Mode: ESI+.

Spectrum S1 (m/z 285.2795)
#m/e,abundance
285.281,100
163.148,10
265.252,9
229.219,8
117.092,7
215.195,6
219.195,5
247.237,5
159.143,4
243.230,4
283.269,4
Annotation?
C18H37O2+; most likely C18H36O2 as [M+H]+. No structure assigned. Retention time: 2.1 min.

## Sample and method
Source: Tunicata
MS platform: Bruker Maxis qTOF
Preparation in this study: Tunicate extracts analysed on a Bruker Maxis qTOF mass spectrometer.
Material: tunicate extract
Method: Bruker Maxis qTOF
Setting: South Africa marine collection
Title: South African Tunicate Collection
